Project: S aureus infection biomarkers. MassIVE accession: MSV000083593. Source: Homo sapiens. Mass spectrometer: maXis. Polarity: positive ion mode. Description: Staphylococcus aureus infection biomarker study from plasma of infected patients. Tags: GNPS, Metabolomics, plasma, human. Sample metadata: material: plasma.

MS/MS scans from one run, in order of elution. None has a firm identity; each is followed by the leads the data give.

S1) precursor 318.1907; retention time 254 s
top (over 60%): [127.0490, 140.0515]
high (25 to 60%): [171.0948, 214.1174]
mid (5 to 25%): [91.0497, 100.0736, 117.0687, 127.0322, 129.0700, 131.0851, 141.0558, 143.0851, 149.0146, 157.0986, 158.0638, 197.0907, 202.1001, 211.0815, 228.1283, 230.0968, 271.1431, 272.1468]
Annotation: By mass alone: 127.0490 C5H7N2O2+, 117.0687 C9H9+.

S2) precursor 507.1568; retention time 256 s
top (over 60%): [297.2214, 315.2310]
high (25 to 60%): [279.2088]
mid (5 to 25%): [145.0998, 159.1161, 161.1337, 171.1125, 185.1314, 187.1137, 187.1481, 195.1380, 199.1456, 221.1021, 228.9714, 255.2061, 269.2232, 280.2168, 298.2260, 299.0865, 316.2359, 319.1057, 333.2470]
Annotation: By mass alone: 159.1161 C12H15+, 145.0998 C11H13+.

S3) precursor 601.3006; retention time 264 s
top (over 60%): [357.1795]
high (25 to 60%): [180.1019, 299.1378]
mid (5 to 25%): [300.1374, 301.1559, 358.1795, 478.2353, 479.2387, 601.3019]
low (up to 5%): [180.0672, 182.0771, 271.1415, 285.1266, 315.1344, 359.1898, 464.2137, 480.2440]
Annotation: Ion formula probably C34H41N4O6+. Likely class: Tetrapyrroles and derivatives. Confidence 0.52.
Peaks:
180.1019 C10H14NO2+
299.1378 C17H19N2O3+
300.1374 C21H18NO+
357.1795 C20H25N2O4+
358.1795 C24H24NO2+
478.2353 C32H32NO3+
601.3019 precursor

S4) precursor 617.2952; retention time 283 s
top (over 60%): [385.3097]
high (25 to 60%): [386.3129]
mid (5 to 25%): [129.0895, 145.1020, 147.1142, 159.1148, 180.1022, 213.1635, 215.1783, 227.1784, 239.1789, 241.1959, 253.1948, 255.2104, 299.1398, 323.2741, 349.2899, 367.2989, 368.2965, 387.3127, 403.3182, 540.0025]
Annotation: Ion formula probably C34H41N4O7+. Another ion of the same compound would help confirm this.

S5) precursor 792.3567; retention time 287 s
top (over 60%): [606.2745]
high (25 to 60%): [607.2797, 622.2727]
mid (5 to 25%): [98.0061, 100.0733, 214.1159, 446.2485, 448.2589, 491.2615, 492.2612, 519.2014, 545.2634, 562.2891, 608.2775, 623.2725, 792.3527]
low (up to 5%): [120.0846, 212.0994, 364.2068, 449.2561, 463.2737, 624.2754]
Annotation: Tentatively CN(Cc1csc(C(C)(C)O)n1)C(=O)NC(CCN1CCOCC1)C(=O)NC(CCC(Cc1ccccc1)NC(=O)OCc1cncs1)Cc1ccccc1 (C40H53N7O6S2, [M+H]+). Likely class: Carboxylic acids and derivatives. Confidence 0.57.
Ranked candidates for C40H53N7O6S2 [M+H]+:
CN(Cc1csc(C(C)(C)O)n1)C(=O)NC(CCN1CCOCC1)C(=O)NC(CCC(Cc1ccccc1)NC(=O)OCc1cncs1)Cc1ccccc1 (0.57)
CC(CO)c1nc(CN(C)C(=O)NC(CCN2CCOCC2)C(=O)NC(CCC(Cc2ccccc2)NC(=O)OCc2cncs2)Cc2ccccc2)cs1 (in silico) (0.04)
something else (0.39)
Peaks:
98.0061 C4H4NS+
212.0994 C5H18N5S2+
792.3527 precursor

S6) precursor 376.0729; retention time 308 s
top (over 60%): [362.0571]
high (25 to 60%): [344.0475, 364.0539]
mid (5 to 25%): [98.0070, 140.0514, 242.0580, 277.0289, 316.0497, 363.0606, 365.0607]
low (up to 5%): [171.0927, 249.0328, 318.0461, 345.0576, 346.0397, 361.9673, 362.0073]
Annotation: Ion formula probably C17H12F2N3O5+. Confidence 0.51.
Peaks:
277.0289 C14H7F2O4+ loss of C3H5N3O
316.0497 C15H8F2N3O3+ loss of C2H4O2
344.0475 C16H8F2N3O4+ loss of CH4O
362.0571 C16H10F2N3O5+ loss of CH2

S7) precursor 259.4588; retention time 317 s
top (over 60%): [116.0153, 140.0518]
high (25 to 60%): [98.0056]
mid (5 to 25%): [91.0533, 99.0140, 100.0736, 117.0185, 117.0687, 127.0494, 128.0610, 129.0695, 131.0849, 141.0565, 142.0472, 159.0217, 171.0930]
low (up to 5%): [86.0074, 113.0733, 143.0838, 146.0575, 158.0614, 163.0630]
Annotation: Unknown.

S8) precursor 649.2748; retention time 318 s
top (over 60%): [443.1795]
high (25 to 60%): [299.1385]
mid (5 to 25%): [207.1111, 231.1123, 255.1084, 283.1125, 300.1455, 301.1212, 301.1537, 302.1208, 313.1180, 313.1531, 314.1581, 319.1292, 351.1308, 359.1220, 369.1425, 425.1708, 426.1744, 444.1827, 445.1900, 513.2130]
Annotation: Tentative formulas, best first: C35H41N2O10+ 0.08.

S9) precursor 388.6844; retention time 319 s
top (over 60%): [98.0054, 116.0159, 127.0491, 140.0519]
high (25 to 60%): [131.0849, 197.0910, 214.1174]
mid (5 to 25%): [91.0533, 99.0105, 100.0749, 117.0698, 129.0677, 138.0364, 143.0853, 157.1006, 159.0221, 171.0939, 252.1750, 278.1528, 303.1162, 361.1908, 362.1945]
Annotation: By mass alone: 157.1006 C12H13+, 143.0853 C11H11+, 131.0849 C10H11+, 127.0491 C5H7N2O2+, 117.0698 C9H9+, 91.0533 C7H7+.

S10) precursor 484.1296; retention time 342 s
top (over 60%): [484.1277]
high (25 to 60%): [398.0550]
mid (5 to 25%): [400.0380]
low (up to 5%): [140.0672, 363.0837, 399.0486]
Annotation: Ion C24H25ClFNNaO5+, likely [M+Na]+ of C24H25ClFNO5; structure open. Likely class: Quinolines and derivatives. Another ion of the same compound would help confirm this. Confidence 0.86.
Peaks:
140.0672 C5H11NNaO2+
484.1277 precursor

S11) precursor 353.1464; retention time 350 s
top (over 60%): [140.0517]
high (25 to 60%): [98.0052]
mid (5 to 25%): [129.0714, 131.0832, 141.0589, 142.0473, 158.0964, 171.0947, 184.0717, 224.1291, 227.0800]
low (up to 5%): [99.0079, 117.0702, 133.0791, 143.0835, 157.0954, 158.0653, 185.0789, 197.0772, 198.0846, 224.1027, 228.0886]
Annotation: Ion formula probably C16H25N4OS2+. Confidence 0.62.
Peaks:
98.0052 C4H4NS+
140.0517 C7H10NS+
158.0964 C11H12N+
171.0947 C8H15N2S+

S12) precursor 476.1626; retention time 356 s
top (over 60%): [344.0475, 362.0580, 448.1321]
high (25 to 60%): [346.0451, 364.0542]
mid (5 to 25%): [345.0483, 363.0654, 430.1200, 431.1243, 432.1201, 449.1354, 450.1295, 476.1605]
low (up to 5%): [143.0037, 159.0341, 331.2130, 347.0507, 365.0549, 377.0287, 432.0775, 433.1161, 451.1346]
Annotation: Tentatively CCOC(=O)c1cn(C(CO)C(C)C)c2cc(OC)c(Cc3cccc(Cl)c3F)cc2c1=O (C25H27ClFNO5, [M+H]+). Likely class: Quinolines and derivatives. Confidence 0.54.
Ranked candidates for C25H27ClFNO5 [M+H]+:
CCOC(=O)c1cn(C(CO)C(C)C)c2cc(OC)c(Cc3cccc(Cl)c3F)cc2c1=O (0.54)
CCOC(=O)c1cc(C(CO)C(C)C)c2cc(OC)c(Cc3cccc(Cl)c3F)cn2c1=O (0.05)
something else (0.41)
Peaks:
344.0475 C18H12ClFNO3+
346.0451 C17H13ClNO5+
362.0580 C18H14ClFNO4+
363.0654 C18H15ClFNO4+•
430.1200 C23H22ClFNO4+ loss of C2H6O
448.1321 C23H24ClFNO5+ loss of C2H4
476.1605 precursor
